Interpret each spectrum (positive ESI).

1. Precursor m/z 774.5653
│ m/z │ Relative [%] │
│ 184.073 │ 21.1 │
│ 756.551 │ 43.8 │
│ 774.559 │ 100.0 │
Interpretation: A weak lead: PS O-36:2, C42H80NO9P, [M+H]+. Eluted at 4.5 min.
Fragment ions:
- 184.073 C5H15NO4P+
- 756.551 C42H79NO8P+ (loss of H2O)
- 774.559 C42H81NO9P+ (precursor)

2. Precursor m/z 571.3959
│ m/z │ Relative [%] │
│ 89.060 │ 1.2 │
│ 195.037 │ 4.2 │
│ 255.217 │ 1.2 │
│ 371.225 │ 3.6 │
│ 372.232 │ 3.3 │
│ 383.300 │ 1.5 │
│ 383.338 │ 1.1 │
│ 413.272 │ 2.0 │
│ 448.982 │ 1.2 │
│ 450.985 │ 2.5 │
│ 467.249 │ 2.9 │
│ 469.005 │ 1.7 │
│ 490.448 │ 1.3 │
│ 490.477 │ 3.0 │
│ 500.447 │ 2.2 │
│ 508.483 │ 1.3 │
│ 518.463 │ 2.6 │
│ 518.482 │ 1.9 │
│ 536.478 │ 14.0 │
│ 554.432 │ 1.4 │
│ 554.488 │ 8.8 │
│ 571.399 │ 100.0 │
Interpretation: Tentative composition C33H56NaO6+. This ion alone may not settle the call. Eluted at 4.3 min.

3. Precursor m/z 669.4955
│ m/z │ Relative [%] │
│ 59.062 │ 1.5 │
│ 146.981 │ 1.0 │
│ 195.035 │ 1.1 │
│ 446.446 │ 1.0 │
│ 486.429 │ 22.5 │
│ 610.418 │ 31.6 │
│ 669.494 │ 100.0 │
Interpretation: A weak lead: SM 30:1;O2, C35H71N2O6P, [M+Na]+. Eluted at 4.5 min.
Fragment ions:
- 610.418 C32H62NNaO6P+ (loss of C3H9N)
- 669.494 C35H71N2NaO6P+ (precursor)

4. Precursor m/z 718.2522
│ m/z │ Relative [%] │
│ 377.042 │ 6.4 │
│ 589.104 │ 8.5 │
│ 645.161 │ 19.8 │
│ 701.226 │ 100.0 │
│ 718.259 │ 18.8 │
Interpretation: Precursor loses NH3 to 701.226. Tentative formulas, best first: C26H44N3O20+, score 0.40. Eluted at 3.9 min.

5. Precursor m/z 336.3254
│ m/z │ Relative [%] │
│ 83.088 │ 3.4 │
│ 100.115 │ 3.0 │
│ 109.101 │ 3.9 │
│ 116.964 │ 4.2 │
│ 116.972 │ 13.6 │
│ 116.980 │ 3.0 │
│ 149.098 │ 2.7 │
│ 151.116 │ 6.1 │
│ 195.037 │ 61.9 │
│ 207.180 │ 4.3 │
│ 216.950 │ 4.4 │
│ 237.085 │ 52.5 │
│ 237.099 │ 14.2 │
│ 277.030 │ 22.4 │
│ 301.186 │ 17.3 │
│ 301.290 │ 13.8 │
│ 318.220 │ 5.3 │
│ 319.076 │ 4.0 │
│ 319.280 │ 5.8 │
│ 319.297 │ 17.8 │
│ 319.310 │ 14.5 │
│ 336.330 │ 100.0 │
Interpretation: Precursor loses H2O + NH3 to 301.290. Small ions: 109.101 C8H13+. Eluted at 4.3 min.

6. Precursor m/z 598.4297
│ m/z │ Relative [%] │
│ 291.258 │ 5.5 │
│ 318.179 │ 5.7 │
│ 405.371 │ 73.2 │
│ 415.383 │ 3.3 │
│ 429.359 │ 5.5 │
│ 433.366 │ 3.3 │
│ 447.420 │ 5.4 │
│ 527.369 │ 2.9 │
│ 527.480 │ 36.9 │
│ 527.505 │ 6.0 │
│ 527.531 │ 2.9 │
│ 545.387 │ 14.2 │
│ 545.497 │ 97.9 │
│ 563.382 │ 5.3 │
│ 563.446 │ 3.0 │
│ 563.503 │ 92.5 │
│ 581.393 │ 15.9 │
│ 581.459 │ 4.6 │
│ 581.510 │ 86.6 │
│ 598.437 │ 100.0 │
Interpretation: Tentative composition C33H60NO8+. This scan alone may not settle the call. Much of the strong signal is not assigned to this ion. Eluted at 4.0 min.

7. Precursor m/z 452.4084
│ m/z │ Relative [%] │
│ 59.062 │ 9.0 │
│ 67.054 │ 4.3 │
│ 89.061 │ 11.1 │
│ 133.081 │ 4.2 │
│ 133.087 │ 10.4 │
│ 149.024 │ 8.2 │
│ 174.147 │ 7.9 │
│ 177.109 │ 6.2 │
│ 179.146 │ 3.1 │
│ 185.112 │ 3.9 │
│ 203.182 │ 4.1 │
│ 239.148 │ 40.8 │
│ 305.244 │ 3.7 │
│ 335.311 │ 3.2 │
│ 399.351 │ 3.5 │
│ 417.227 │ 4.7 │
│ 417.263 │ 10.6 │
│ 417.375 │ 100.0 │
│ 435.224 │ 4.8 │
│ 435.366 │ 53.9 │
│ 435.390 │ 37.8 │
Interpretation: Tentative composition C28H54NO3+. Eluted at 4.1 min.

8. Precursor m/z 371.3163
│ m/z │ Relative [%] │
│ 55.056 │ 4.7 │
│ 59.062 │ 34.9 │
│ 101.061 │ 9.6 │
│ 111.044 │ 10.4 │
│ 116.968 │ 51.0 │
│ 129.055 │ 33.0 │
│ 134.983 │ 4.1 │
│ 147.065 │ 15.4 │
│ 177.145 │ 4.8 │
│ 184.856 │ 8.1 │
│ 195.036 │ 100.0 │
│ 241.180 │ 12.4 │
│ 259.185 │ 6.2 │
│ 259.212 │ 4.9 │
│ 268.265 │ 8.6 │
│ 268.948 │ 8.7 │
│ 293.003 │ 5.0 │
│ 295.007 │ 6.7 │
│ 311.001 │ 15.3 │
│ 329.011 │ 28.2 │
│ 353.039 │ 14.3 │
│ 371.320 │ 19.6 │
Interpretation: Composition C22H43O4+; not identified further. This scan alone may not settle the call. Eluted at 4.3 min.

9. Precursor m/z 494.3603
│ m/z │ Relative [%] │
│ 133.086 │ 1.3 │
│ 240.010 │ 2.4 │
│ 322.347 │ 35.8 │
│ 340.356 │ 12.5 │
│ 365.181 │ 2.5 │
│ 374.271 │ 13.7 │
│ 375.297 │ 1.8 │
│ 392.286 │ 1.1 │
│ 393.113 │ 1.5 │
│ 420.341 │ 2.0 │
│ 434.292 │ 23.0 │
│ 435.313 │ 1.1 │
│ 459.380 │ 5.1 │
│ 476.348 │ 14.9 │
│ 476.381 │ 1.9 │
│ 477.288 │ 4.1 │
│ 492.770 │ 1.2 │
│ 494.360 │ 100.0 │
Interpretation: Likely the lipid LPE O-20:1 (C25H52NO6P, [M+H]+). This scan alone may not settle the call. Eluted at 3.9 min.
Fragment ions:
- 322.347 C22H44N+
- 340.356 C22H46NO+
- 476.348 C25H51NO5P+ (loss of H2O)
- 494.360 C25H53NO6P+ (precursor)

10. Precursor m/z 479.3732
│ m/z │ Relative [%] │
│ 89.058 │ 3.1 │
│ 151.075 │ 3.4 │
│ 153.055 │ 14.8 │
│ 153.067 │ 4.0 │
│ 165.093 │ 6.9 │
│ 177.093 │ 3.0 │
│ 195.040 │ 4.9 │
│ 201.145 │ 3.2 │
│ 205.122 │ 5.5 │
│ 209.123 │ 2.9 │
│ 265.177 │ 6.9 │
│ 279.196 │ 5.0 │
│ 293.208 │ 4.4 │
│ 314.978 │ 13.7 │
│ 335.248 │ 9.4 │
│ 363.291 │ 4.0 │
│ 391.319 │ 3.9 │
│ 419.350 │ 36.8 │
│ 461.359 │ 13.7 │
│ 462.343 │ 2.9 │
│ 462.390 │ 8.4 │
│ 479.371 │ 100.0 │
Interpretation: Tentative composition C29H51O5+. This scan alone may not settle the call. Eluted at 4.3 min.

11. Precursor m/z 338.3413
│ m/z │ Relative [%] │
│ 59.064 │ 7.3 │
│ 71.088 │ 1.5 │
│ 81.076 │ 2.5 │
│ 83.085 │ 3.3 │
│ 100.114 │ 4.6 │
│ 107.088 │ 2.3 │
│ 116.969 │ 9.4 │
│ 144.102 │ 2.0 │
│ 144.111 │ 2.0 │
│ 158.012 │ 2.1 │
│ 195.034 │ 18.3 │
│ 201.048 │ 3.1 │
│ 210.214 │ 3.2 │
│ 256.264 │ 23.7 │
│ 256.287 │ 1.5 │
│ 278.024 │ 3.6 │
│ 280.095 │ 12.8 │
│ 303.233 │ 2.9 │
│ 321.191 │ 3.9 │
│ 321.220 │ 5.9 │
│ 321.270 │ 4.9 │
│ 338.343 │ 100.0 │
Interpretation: Tentatively N-cyclohexylhexadecanamide, CCCCCCCCCCCCCCCC(=O)NC1CCCCC1 or a related isomer (C22H43NO, [M+H]+). Eluted at 4.2 min.

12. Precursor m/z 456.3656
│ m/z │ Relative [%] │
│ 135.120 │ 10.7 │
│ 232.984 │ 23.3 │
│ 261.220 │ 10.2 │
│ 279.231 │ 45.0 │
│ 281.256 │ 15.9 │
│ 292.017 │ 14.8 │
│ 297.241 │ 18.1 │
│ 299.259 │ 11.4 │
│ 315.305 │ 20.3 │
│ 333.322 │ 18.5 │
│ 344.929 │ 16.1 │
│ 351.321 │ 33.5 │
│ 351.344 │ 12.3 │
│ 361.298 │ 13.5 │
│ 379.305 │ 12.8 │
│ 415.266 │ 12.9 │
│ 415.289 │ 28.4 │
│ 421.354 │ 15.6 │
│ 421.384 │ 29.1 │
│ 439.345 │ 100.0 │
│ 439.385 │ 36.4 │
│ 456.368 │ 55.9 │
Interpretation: Composition C26H50NO5+; not identified further. This scan alone may not settle the call. Eluted at 4.2 min.

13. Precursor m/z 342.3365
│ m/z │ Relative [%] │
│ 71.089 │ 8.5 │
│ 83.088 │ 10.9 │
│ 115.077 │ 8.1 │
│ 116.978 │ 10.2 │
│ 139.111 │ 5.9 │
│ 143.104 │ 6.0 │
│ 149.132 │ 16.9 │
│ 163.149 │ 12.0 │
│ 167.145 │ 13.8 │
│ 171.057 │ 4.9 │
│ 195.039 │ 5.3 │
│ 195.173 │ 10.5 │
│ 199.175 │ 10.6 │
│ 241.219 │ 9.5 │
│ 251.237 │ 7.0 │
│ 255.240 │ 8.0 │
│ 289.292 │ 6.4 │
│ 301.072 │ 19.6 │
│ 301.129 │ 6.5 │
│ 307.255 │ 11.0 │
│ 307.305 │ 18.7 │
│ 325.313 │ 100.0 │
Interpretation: Tentative composition C21H44NO2+. Eluted at 4.1 min.
Fragment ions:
- 139.111 C9H15O+
- 149.132 C11H17+
- 163.149 C12H19+
- 241.219 C15H29O2+
- 289.292 C21H37+ (loss of 2 H2O + NH3)
- 325.313 C21H41O2+ (loss of NH3)
Chance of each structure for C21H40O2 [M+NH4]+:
- 3,3-dioctylpentane-2,4-dione, CCCCCCCCC(CCCCCCCC)(C(C)=O)C(C)=O (0.04)
- none of these (0.96)

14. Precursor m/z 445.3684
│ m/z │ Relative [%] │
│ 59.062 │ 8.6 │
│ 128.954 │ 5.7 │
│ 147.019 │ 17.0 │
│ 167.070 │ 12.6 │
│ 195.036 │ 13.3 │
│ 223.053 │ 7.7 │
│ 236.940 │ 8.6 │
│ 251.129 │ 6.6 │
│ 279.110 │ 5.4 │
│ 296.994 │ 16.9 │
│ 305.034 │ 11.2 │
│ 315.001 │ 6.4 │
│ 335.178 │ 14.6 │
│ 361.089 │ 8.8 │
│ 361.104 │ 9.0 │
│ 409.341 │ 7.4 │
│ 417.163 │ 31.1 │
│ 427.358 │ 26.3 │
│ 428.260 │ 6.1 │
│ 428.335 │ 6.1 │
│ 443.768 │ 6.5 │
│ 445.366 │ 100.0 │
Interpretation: Composition C29H49O3+; not identified further. This scan alone may not settle the call. Eluted at 3.9 min.

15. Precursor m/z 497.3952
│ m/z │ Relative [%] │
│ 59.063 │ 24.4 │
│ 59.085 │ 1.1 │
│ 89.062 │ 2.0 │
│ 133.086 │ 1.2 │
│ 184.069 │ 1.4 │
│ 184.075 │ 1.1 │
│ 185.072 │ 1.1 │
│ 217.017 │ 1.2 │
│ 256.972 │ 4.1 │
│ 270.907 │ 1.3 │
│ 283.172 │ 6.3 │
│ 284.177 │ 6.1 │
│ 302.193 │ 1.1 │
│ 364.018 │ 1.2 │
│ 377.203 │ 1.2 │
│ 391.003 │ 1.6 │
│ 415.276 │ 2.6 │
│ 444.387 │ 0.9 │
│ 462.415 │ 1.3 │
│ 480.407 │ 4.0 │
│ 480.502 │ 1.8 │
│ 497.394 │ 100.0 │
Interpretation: Tentative composition C28H53N2O5+. This ion alone may not settle the call. Eluted at 4.1 min.

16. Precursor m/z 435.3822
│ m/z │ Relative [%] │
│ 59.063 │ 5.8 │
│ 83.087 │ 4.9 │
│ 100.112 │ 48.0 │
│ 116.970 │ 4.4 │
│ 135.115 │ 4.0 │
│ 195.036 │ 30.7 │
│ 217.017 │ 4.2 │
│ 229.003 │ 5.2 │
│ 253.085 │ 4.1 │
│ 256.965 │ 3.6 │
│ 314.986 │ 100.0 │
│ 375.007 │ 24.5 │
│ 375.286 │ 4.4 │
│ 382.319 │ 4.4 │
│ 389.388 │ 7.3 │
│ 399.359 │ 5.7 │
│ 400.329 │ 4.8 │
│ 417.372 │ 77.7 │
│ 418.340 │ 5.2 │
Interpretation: Precursor loses H2O to 417.372. Small ions: 100.112 C6H14N+. Eluted at 4.1 min.

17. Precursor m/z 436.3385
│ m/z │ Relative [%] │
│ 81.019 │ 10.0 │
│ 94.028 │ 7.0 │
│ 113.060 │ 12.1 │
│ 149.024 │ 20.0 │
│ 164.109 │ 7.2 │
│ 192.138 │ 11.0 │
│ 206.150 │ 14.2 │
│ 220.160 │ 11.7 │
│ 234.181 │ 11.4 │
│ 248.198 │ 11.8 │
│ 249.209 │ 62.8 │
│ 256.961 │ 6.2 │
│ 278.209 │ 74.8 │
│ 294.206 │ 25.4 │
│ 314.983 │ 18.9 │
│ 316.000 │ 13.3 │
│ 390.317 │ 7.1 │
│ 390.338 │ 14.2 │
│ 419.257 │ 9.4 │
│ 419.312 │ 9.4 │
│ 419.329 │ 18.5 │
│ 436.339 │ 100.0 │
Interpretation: Tentative composition C26H46NO4+. This scan alone may not settle the call. Eluted at 4.2 min.
Fragment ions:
- 81.019 CH5O4+
- 113.060 C6H9O2+
- 149.024 C8H5O3+
- 192.138 C12H18NO+
- 294.206 C17H28NO3+
- 390.338 C25H44NO2+ (loss of CH2O2)
- 436.339 C26H46NO4+ (precursor)

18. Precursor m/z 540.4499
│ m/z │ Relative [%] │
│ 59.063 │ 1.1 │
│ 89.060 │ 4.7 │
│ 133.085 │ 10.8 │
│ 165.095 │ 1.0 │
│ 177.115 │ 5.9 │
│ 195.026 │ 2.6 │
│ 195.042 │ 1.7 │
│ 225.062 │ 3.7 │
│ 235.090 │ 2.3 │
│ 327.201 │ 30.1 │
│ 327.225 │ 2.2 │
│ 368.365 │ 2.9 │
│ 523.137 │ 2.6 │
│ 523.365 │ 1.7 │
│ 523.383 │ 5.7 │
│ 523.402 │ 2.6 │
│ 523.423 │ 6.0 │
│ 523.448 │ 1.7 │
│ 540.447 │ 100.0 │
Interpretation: Tentative composition C28H62NO8+. This scan alone may not settle the call. Eluted at 4.4 min.
Fragment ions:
- 327.201 C14H31O8+
- 523.423 C28H59O8+ (loss of NH3)
- 540.447 C28H62NO8+ (precursor)
Chance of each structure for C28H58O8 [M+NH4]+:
- CCCCCCCCCCCCCCOCCOCCOCCOCCOCCOCCOCCO (0.30)
- none of these (0.70)

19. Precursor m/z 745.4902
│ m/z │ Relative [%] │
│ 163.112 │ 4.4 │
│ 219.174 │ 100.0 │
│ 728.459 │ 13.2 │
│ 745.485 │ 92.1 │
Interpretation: [M+NH4]+ of C44H61N3O6; best candidate, uncertain: CC(C)(C)c1cc(Cn2c(=O)n(Cc3cc(C(C)(C)C)c(O)c(C(C)(C)C)c3)c(=O)n(Cc3cc(C(C)(C)C)c(O)c(C(C)(C)C)c3)c2=O)ccc1O. Class: Benzene and substituted derivatives. Eluted at 4.3 min.
Fragment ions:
- 163.112 C11H15O+
- 219.174 C15H23O+
- 728.459 C44H62N3O6+ (loss of NH3)
- 745.485 C44H65N4O6+ (precursor)
Chance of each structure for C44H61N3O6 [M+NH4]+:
- CC(C)(C)c1cc(Cn2c(=O)n(Cc3cc(C(C)(C)C)c(O)c(C(C)(C)C)c3)c(=O)n(Cc3cc(C(C)(C)C)c(O)c(C(C)(C)C)c3)c2=O)ccc1O (0.67)
- none of these (0.33)

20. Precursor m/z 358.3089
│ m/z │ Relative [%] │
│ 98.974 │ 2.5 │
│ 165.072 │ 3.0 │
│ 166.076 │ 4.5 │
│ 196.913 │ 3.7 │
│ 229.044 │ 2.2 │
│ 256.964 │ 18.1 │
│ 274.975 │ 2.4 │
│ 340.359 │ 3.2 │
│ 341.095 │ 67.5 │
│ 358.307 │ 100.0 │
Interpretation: Composition C22H41NNaO+; not identified further. This ion alone may not settle the call. Eluted at 4.0 min.

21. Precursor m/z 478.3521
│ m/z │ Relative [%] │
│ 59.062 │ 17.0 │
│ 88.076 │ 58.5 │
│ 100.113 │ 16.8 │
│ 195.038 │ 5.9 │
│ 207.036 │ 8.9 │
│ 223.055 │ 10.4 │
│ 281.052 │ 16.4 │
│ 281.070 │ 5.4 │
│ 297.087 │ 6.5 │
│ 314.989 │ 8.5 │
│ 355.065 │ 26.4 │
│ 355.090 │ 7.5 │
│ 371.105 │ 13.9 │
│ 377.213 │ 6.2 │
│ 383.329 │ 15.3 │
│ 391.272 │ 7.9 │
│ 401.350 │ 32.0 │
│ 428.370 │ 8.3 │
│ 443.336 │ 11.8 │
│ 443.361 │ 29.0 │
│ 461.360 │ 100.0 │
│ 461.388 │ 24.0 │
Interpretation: Small ions: 100.113 C6H14N+, 88.076 C4H10NO+. Eluted at 4.2 min.

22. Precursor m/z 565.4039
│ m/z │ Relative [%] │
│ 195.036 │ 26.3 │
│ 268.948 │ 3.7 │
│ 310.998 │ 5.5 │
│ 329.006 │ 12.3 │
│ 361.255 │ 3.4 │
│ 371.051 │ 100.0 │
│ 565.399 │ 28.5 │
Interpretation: Composition C40H53O2+; not identified further. This scan alone may not settle the call. Much of the strong signal is not assigned to this ion. Eluted at 4.4 min.

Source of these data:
Sample origin: Homo sapiens
Run details: material: fasted plasma; method: positive mode QTOF; clinical group: healthy control
Dataset: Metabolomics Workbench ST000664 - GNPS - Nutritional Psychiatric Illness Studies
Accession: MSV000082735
